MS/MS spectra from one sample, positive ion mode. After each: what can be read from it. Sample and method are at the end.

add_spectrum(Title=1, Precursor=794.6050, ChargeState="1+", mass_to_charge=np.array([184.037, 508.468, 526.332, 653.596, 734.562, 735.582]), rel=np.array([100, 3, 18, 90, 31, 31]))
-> Tentative composition C46H85NO7P+. Class: Glycerophospholipids. Retention time: 21.7 min.
Peaks: 734.562 C44H79O6P+•; 526.332 C28H49NO6P+; 184.037 C4H11NO5P+

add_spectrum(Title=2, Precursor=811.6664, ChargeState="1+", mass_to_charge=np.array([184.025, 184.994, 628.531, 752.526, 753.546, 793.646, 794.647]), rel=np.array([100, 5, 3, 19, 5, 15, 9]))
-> Tentative composition C47H92N2O6P+. This scan alone may not settle the call. Retention time: 22.2 min.

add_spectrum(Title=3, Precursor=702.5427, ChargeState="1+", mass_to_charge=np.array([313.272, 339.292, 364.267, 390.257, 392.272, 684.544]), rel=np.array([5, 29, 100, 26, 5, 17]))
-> The ion is C39H77NO7P+. This scan alone may not settle the call. Retention time: 21.8 min.

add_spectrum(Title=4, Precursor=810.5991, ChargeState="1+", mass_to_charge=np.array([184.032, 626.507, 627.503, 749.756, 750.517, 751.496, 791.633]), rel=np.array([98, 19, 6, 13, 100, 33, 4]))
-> Probably PC 38:4, C46H84NO8P, as [M+H]+. Retention time: 21.1 min.
Peaks: 750.517 C43H75O8P+•; 626.507 C44H66O2+•

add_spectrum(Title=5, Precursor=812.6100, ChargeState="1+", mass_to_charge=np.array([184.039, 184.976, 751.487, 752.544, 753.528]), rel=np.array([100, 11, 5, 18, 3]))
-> Tentative composition C44H88NNaO8P+. This scan alone may not settle the call. Retention time: 21.0 min.
Peaks: 184.039 C11H6NO2+

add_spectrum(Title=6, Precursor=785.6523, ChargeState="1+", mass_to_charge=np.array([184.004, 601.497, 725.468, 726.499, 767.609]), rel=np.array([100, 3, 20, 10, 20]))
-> Tentative composition C45H90N2O6P+. This scan alone may not settle the call. Retention time: 22.0 min.

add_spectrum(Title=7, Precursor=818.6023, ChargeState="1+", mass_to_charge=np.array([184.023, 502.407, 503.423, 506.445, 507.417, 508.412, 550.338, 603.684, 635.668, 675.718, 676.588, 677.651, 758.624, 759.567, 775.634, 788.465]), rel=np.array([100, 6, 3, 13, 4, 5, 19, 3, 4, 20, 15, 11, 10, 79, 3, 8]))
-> Tentative composition C48H85NO7P+. This scan alone may not settle the call. Retention time: 21.2 min.

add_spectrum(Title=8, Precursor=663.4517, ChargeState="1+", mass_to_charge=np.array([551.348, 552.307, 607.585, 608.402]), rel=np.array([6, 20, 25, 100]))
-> The ion is C42H64O4P+. This scan alone may not settle the call. Retention time: 21.2 min.

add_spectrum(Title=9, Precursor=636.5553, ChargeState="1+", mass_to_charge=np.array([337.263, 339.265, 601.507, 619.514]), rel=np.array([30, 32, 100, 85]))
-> The ion is C39H74NO5+. This scan alone may not settle the call. Retention time: 22.5 min.

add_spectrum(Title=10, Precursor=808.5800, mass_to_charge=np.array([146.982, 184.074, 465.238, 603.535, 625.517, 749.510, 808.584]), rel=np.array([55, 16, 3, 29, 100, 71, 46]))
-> Tentative composition C44H84NNaO8P+. Retention time: 21.1 min.
Peaks: 808.584 C44H84NNaO8P+ precursor; 749.510 C41H75NaO8P+; 603.535 C39H71O4+; 146.982 C2H5NaO4P+

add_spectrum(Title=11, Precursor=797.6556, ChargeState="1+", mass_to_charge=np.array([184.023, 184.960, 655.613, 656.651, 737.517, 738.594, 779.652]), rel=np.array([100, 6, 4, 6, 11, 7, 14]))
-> Tentative composition C46H90N2O6P+. This scan alone may not settle the call. Retention time: 21.7 min.

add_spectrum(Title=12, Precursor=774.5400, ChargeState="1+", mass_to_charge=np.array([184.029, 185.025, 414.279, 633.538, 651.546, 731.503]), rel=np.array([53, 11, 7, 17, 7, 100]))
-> Tentative composition C43H78NNaO7P+. This scan alone may not settle the call. Retention time: 22.0 min.

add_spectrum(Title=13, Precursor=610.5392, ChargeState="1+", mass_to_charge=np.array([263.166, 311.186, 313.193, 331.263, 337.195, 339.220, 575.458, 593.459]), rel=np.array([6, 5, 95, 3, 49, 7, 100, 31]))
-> The ion is C37H72NO5+. This scan alone may not settle the call. Some main peaks are unassigned, so the spectrum may be mixed. Retention time: 22.4 min.

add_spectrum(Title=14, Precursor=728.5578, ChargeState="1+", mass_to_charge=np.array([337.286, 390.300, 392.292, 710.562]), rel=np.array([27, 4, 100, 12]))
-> A weak lead: PE 36:1, C41H80NO8P, [M+H-H2O]+. This scan alone may not settle the call. Retention time: 22.1 min.
Peaks: 392.292 C20H43NO4P+; 390.300 C24H40NO3+; 337.286 C18H42O3P+

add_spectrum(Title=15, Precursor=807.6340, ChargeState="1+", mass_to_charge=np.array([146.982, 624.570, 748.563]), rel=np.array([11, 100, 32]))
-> A weak lead: SM 40:2;O2, C45H89N2O6P, [M+Na]+. Retention time: 22.4 min.
Peaks: 748.563 C42H80NNaO6P+; 146.982 C2H5NaO4P+

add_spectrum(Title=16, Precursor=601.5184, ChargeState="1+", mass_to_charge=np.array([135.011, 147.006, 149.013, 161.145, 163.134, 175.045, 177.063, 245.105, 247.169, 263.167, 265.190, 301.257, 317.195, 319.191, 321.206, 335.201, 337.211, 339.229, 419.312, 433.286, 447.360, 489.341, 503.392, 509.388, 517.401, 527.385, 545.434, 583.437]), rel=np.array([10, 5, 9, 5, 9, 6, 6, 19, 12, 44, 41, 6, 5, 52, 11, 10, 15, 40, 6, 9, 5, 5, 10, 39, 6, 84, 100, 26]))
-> Tentative composition C39H69O4+. This scan alone may not settle the call. Some main peaks are unassigned, so the spectrum may be mixed. Retention time: 22.5 min.

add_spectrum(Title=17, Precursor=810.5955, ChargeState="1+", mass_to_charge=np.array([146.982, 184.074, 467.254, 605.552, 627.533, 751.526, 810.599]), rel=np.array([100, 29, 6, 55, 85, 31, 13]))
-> Tentative composition C44H86NNaO8P+. This scan alone may not settle the call. Retention time: 22.1 min.
Peaks: 810.599 C44H86NNaO8P+ precursor; 751.526 C41H77NaO8P+; 605.552 C39H73O4+; 467.254 C23H41NaO6P+; 146.982 C2H5NaO4P+

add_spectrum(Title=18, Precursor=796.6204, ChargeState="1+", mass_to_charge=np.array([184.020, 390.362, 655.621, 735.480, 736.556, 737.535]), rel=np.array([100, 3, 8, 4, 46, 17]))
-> Tentative composition C46H87NO7P+. Another ion of the same compound would help confirm this. Some main peaks are unassigned, so the spectrum may be mixed. Retention time: 22.0 min.

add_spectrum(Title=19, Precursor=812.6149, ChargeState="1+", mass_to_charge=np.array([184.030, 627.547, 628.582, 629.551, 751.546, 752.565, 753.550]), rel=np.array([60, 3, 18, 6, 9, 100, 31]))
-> The ion is C46H87NO8P+. This scan alone may not settle the call. Retention time: 22.0 min.

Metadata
Acquired on: LTQ Velos ETD
Study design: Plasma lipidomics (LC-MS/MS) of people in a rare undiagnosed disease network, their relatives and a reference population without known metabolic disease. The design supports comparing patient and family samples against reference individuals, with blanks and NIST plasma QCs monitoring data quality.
Method: LC-MS/MS lipidomics positive mode
Run type: pooled QC
Study: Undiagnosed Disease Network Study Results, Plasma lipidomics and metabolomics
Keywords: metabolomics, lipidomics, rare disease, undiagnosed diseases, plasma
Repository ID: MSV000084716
